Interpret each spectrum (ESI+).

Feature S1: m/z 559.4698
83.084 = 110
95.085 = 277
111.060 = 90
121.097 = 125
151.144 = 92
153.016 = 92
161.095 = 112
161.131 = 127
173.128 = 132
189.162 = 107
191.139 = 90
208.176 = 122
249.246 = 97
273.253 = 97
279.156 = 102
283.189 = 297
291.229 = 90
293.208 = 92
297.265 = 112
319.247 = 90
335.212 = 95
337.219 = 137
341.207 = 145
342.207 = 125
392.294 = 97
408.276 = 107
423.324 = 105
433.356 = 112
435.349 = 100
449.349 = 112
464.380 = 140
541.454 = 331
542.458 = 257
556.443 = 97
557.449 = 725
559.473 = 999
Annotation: Tentative composition C36H63O4+. This scan alone may not settle the call. Retention 5.7 min.

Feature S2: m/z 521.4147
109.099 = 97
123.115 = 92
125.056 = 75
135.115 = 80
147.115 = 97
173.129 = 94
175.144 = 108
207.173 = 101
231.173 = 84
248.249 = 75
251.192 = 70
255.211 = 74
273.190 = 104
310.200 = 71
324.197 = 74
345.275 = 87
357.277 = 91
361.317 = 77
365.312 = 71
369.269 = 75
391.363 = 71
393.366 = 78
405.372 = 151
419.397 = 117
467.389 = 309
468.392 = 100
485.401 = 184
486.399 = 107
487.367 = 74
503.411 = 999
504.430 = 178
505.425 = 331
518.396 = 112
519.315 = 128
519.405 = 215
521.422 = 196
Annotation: Tentative composition C32H57O5+. This scan alone may not settle the call. (p = 0.84). Retention 5.7 min.
Peaks:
m/z 109.099 C8H13+
m/z 123.115 C9H15+
m/z 135.115 C10H15+
m/z 147.115 C11H15+
m/z 173.129 C13H17+
m/z 207.173 C14H23O+
m/z 231.173 C16H23O+
m/z 255.211 C19H27+
m/z 345.275 C23H37O2+
m/z 393.366 C26H49O2+
m/z 405.372 C27H49O2+
m/z 467.389 C32H51O2+ loss of 3 H2O
m/z 503.411 C32H55O4+ loss of H2O

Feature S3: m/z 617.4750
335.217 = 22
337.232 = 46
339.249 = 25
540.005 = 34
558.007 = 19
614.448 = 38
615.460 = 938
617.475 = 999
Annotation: Ion C36H66NaO6+, likely [M+Na]+ of C36H66O6; structure open. Retention 5.7 min.

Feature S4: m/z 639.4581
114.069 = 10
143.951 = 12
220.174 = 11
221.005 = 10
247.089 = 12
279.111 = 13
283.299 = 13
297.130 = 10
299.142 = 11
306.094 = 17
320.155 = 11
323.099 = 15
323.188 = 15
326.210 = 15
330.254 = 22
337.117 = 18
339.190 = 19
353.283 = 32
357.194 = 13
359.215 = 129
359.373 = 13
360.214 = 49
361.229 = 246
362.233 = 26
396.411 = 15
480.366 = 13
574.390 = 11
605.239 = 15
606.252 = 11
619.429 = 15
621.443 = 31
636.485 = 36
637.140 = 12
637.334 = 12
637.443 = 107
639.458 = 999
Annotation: Tentative composition C38H64NaO6+. This scan alone may not settle the call. (p = 0.71). Retention 5.8 min.
Peaks:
m/z 283.299 C19H39O+
m/z 353.283 C25H37O+
m/z 359.215 C20H32NaO4+
m/z 361.229 C20H34NaO4+
m/z 621.443 C38H62NaO5+ loss of H2O
m/z 639.458 C38H64NaO6+ precursor

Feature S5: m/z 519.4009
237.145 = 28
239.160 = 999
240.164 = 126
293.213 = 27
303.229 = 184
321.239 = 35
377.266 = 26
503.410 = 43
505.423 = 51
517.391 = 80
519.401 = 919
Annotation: Tentative composition C32H55O5+. This scan alone may not settle the call. (p = 0.75). Retention 5.8 min.
Peaks:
m/z 239.160 C14H23O3+
m/z 303.229 C20H31O2+
m/z 519.401 C32H55O5+ precursor

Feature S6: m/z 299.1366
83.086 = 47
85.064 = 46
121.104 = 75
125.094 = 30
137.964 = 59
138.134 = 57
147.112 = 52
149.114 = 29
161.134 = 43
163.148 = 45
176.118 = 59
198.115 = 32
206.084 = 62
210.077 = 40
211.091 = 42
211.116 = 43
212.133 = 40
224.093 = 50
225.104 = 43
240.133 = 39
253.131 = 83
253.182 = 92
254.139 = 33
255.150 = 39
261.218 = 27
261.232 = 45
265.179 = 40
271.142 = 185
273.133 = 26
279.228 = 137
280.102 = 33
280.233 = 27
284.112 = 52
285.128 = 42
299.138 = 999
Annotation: Tentative composition C17H19N2O3+. This scan alone may not settle the call. Retention 5.8 min.

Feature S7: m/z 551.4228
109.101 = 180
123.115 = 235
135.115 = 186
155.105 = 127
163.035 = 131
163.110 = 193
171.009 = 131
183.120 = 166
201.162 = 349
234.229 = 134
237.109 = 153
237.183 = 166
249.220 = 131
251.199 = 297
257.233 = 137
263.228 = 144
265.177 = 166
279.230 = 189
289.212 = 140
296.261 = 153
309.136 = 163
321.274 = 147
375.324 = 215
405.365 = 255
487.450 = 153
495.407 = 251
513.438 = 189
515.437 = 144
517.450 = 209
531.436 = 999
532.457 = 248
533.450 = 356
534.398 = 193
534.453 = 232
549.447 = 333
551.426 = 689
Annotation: Tentative composition C40H55O+. This scan alone may not settle the call. Retention 5.9 min.

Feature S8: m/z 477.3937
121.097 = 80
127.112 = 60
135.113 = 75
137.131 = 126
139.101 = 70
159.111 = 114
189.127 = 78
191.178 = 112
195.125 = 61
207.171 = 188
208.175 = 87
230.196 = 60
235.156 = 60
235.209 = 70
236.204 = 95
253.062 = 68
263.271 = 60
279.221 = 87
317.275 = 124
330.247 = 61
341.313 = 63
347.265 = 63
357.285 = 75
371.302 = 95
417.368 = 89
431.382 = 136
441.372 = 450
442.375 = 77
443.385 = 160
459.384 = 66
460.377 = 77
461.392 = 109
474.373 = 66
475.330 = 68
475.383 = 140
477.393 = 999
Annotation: The ion is C30H53O4+. Retention 5.9 min.

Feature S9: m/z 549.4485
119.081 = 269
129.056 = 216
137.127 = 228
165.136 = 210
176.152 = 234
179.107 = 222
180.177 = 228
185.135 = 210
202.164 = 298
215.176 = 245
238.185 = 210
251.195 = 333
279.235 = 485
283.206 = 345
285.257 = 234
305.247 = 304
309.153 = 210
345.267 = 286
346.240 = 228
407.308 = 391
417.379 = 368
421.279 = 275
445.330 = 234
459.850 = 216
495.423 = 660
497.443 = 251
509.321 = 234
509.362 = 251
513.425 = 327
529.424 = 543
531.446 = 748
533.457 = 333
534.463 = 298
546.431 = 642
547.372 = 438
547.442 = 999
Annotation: Tentative composition C34H61O5+. Much of the strong signal is not assigned to this ion. Retention 5.9 min.

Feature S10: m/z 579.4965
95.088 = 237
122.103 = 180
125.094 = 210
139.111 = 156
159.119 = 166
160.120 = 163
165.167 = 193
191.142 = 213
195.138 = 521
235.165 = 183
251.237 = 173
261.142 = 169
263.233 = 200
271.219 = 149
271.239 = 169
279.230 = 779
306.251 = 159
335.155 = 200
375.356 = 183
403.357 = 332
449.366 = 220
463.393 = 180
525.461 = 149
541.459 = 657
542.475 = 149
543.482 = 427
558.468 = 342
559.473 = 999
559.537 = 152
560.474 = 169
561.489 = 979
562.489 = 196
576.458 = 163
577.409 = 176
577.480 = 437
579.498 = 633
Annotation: Tentative composition C36H67O5+. Retention 5.9 min.

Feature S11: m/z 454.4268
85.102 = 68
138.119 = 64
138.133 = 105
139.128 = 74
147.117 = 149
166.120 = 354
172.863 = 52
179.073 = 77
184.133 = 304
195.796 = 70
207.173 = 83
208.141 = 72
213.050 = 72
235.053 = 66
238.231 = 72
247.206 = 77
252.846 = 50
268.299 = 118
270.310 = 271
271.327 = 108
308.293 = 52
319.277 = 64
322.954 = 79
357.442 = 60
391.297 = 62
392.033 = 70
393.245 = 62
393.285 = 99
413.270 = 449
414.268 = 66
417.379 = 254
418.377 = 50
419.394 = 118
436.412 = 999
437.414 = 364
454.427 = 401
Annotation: Tentative composition C28H56NO3+. This scan alone may not settle the call. (p = 0.84). Retention 5.9 min.
Peaks:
m/z 85.102 C6H13+
m/z 147.117 C11H15+
m/z 166.120 C10H16NO+
m/z 184.133 C10H18NO2+
m/z 207.173 C14H23O+
m/z 247.206 C17H27O+
m/z 268.299 C18H38N+
m/z 308.293 C20H38NO+
m/z 436.412 C28H54NO2+ loss of H2O
m/z 454.427 C28H56NO3+ precursor

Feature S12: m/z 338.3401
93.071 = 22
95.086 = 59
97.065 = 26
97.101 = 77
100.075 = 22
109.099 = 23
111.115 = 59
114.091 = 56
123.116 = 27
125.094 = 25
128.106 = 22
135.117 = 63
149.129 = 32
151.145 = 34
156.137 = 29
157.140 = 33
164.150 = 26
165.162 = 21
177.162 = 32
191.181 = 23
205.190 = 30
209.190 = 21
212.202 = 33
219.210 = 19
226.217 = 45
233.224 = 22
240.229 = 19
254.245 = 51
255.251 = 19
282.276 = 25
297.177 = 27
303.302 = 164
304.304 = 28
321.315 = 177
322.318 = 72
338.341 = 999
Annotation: A weak lead: FA 22:1 amide, C22H43NO, [M+H]+. (p = 0.61). Retention 5.9 min.
Peaks:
m/z 95.086 C7H11+
m/z 97.065 C6H9O+
m/z 97.101 C7H13+
m/z 100.075 C5H10NO+
m/z 111.115 C8H15+
m/z 114.091 C6H12NO+
m/z 123.116 C9H15+
m/z 125.094 C8H13O+
m/z 128.106 C7H14NO+
m/z 135.117 C10H15+
m/z 151.145 C11H19+
m/z 156.137 C9H18NO+
m/z 165.162 C12H21+
m/z 177.162 C13H21+
m/z 209.190 C14H25O+
m/z 226.217 C14H28NO+
m/z 240.229 C15H30NO+ loss of C7H14
m/z 254.245 C16H32NO+ loss of C6H12
m/z 282.276 C18H36NO+ loss of C4H8
m/z 303.302 C22H39+ loss of H2O + NH3
m/z 321.315 C22H41O+ loss of NH3
m/z 338.341 C22H44NO+ precursor

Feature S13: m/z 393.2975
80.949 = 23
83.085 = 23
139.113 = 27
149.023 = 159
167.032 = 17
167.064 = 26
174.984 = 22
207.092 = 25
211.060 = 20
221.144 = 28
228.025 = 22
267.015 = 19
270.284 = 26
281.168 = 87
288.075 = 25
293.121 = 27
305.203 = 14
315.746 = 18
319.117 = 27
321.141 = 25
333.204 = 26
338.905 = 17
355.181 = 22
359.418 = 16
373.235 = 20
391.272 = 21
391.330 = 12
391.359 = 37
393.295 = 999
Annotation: Tentative composition C22H42NaO4+. This scan alone may not settle the call. Retention 5.9 min.

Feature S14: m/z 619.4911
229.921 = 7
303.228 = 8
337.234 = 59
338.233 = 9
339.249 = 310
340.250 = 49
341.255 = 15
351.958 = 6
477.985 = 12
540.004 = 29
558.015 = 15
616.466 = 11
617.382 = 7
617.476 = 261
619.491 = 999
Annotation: Tentative composition C38H67O6+. This scan alone may not settle the call. (p = 0.78). Retention 5.9 min.
Structure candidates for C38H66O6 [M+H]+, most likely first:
(5-hexadecanoyloxy-4-oxopyran-2-yl)methyl hexadecanoate, CCCCCCCCCCCCCCCC(=O)OCc1cc(=O)c(OC(=O)CCCCCCCCCCCCCCC)co1, p=0.09
CCCCCCCCCCCCCCCOC(=O)c1coc(COC(=O)CCCCCCCCCCCCCCC)cc1=O, p=0.03
something else, p=0.88
Peaks:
m/z 337.234 C20H33O4+
m/z 339.249 C20H35O4+
m/z 619.491 C38H67O6+ precursor

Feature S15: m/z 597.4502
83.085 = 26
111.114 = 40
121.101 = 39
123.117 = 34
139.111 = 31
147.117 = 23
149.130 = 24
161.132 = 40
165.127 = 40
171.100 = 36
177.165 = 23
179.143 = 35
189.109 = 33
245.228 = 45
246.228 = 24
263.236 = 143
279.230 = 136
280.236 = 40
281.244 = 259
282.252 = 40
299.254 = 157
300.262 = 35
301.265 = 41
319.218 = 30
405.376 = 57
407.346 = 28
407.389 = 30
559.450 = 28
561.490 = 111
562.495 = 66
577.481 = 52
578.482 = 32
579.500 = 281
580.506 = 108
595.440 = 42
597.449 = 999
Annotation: Ion C38H61O5+, likely [M+H]+ of C38H60O5; structure open. This scan alone may not settle the call. (p = 0.83). Retention 6.0 min.
Structure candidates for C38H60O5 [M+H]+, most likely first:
C=C(C)C1CCC2(C=O)CCC3(C)C(CCC4C5(C)CCC(OC(=O)CC(C)(C)CC(=O)OC)C(C)(C)C5CCC43C)C12, p=0.15
C=C(C)C1CCC2(CC=O)CCC3(C)C(CCC4C5(C)CCC(OC(=O)CC(C)(C)CC(=O)O)C(C)(C)C5CCC43C)C12, p=0.03
something else, p=0.82
Peaks:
m/z 83.085 C6H11+
m/z 121.101 C9H13+
m/z 123.117 C9H15+
m/z 139.111 C9H15O+
m/z 147.117 C11H15+
m/z 149.130 C11H17+
m/z 161.132 C12H17+
m/z 165.127 C11H17O+
m/z 171.100 C9H15O3+
m/z 179.143 C12H19O+
m/z 189.109 C9H17O4+
m/z 263.236 C18H31O+
m/z 279.230 C18H31O2+
m/z 281.244 C18H33O2+
m/z 299.254 C18H35O3+
m/z 407.346 C26H47O3+
m/z 597.449 C38H61O5+ precursor

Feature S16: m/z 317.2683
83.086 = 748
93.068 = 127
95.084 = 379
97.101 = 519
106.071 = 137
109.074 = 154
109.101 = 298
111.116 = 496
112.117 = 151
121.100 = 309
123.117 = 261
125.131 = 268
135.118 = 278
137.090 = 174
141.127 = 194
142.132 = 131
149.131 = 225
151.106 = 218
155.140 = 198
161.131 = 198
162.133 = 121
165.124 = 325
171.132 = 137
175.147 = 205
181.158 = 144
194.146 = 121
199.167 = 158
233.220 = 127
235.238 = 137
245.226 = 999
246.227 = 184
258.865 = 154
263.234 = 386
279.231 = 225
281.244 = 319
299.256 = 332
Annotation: Tentatively 9,10-Dihydroxystearic acid, CCCCCCCCC(O)C(O)CCCCCCCC(=O)O or a related isomer (C18H36O4, [M+H]+). (p = 0.55). Retention 6.0 min.
Structure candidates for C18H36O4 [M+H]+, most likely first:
9,10-Dihydroxystearic acid, CCCCCCCCC(O)C(O)CCCCCCCC(=O)O, p=0.43
9,18-dihydroxyoctadecanoic acid, O=C(O)CCCCCCCC(O)CCCCCCCCCO, p=0.07
8,11-dihydroxyoctadecanoic acid, CCCCCCCC(O)CCC(O)CCCCCCC(=O)O, p=0.03
something else, p=0.47
Peaks:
m/z 83.086 C6H11+
m/z 93.068 C7H9+
m/z 95.084 C7H11+
m/z 97.101 C7H13+
m/z 109.101 C8H13+
m/z 111.116 C8H15+
m/z 121.100 C9H13+
m/z 123.117 C9H15+
m/z 125.131 C9H17+
m/z 141.127 C9H17O+
m/z 149.131 C11H17+
m/z 161.131 C12H17+
m/z 199.167 C12H23O2+
m/z 235.238 C17H31+ loss of CH6O4
m/z 245.226 C18H29+ loss of H8O4
m/z 263.234 C18H31O+ loss of 3 H2O
m/z 281.244 C18H33O2+ loss of 2 H2O
m/z 299.256 C18H35O3+ loss of H2O

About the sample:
Organism or sample type: Homo sapiens
Acquired on: maXis
Title: DrugMetabolism
Keywords: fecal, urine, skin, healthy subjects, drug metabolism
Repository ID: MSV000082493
